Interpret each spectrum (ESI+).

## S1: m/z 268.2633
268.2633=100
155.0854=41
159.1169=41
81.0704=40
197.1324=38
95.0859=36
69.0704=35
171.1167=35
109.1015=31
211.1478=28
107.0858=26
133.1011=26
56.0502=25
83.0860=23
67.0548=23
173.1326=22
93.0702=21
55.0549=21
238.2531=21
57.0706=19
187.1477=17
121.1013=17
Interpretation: C17H34NO+; most likely C17H33NO as [M+H]+. No structure assigned. This scan alone may not settle the call. Observed at 7.7 min.
Peak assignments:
55.0549 = C4H7+
56.0502 = C3H6N+
57.0706 = C4H9+
67.0548 = C5H7+
69.0704 = C5H9+
81.0704 = C6H9+
83.0860 = C6H11+
93.0702 = C7H9+
95.0859 = C7H11+
107.0858 = C8H11+
109.1015 = C8H13+
238.2531 = C16H32N+
268.2633 = precursor

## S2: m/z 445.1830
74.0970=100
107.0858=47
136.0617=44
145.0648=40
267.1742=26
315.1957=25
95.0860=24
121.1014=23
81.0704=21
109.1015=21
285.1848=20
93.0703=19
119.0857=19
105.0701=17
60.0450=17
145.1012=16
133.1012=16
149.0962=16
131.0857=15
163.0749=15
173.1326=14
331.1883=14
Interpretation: C22H30NaO8+; most likely C22H30O8 as [M+Na]+. No structure assigned. Observed at 7.8 min.
Peak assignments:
81.0704 = C6H9+
93.0703 = C7H9+
95.0860 = C7H11+
105.0701 = C8H9+
107.0858 = C8H11+
109.1015 = C8H13+
119.0857 = C9H11+
145.0648 = C10H9O+
149.0962 = C10H13O+
163.0749 = C10H11O2+
267.1742 = C19H23O+
285.1848 = C19H25O2+
315.1957 = C20H27O3+
331.1883 = C18H28NaO4+

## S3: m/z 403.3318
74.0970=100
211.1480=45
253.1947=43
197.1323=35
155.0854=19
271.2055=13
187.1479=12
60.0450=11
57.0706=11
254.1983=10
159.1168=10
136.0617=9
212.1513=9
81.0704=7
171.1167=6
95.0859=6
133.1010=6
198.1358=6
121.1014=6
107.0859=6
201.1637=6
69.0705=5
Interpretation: Ranked ion formulas (unconfirmed): C25H43N2O2+, score 0.63. If right, neutral C25H42N2O2, [M+H]+. Assuming C25H43N2O2+: main product ions: 271.2055 C19H27O+, 211.1480 C16H19+, 201.1637 C15H21+, 197.1323 C15H17+, 187.1479 C14H19+, 155.0854 C12H11+, 107.0859 C8H11+, 95.0859 C7H11+, 81.0704 C6H9+, 74.0970 C4H12N+, 69.0705 C5H9+, 60.0450 C2H6NO+, 57.0706 C4H9+. Observed at 7.7 min.

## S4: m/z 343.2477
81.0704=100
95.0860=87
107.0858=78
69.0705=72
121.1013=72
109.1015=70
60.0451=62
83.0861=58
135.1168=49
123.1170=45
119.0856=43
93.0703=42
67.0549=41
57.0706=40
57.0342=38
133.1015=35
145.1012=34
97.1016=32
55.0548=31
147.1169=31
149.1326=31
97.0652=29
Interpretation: C19H35O5+; most likely C19H34O5 as [M+H]+. No structure assigned. Observed at 7.7 min.
Peak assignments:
55.0548 = C4H7+
57.0342 = C3H5O+
57.0706 = C4H9+
67.0549 = C5H7+
69.0705 = C5H9+
81.0704 = C6H9+
83.0861 = C6H11+
93.0703 = C7H9+
95.0860 = C7H11+
97.0652 = C6H9O+
97.1016 = C7H13+
107.0858 = C8H11+
109.1015 = C8H13+
119.0856 = C9H11+
149.1326 = C11H17+

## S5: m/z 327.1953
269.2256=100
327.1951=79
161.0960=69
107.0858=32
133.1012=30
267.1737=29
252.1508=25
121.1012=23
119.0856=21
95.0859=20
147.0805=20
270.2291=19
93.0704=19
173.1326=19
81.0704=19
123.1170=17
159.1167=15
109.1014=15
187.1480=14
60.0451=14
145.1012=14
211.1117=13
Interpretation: Ion formula probably C21H27O3+. Observed at 7.7 min.
Peak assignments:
81.0704 = C6H9+
93.0704 = C7H9+
95.0859 = C7H11+
107.0858 = C8H11+
109.1014 = C8H13+
119.0856 = C9H11+
147.0805 = C10H11O+
161.0960 = C11H13O+
187.1480 = C14H19+
211.1117 = C15H15O+
252.1508 = C18H20O+•
267.1737 = C19H23O+
327.1951 = precursor

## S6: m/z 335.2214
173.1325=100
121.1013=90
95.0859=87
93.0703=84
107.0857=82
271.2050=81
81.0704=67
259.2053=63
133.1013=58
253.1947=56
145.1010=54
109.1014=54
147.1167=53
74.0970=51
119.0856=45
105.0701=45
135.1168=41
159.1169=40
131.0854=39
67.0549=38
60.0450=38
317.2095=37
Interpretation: C20H31O4+; most likely C20H30O4 as [M+H]+. No structure assigned. Observed at 7.7 min.
Peak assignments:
67.0549 = C5H7+
81.0704 = C6H9+
93.0703 = C7H9+
95.0859 = C7H11+
105.0701 = C8H9+
107.0857 = C8H11+
109.1014 = C8H13+
119.0856 = C9H11+
253.1947 = C19H25+
259.2053 = C18H27O+
271.2050 = C19H27O+
Chance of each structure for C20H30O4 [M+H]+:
7% Agathic acid, C=C1CCC2C(C)(C(=O)O)CCCC2(C)C1CCC(C)=CC(=O)O
6% CC1(C(=O)O)CCCC2(C)C3CCC4CC3(CCC12)CC4C(=O)O
6% CC1(C(=O)O)CCCC2(C)C3=CCC4CC3(CCC12)CC4(O)CO
81% none of these

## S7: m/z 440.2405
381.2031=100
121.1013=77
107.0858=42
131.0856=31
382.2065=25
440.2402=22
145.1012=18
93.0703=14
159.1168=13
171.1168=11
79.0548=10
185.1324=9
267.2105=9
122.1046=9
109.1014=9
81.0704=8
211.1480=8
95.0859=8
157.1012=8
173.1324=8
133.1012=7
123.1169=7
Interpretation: Low-mass fragments fit 109.1014 C8H13+, 107.0858 C8H11+, 95.0859 C7H11+, 93.0703 C7H9+, 81.0704 C6H9+, 79.0548 C6H7+. Ranked ion formulas (unconfirmed): C19H39NO8P+, score 0.19. Observed at 7.8 min.

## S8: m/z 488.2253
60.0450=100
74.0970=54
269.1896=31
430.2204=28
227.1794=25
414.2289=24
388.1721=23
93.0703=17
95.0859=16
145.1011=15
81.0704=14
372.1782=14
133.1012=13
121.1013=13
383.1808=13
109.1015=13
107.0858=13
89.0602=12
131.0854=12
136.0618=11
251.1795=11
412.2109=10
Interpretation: Low-mass fragments fit 109.1015 C8H13+, 107.0858 C8H11+, 95.0859 C7H11+, 93.0703 C7H9+, 89.0602 C4H9O2+, 81.0704 C6H9+, 74.0970 C4H12N+. Observed at 7.8 min.

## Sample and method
Source given for the study: environmental samples
MS platform: Q Exactive HF
Study design: Non-targeted LC-MS/MS profiling of the soil metabolome from a forest, sampled. The runs are soil samples with blanks and pooled QC; no treatment groups are defined.
Preparation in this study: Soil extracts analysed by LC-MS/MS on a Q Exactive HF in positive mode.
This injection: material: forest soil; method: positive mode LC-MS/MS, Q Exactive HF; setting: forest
Project: Tuebingen Forest Soil Meta-Metabolome
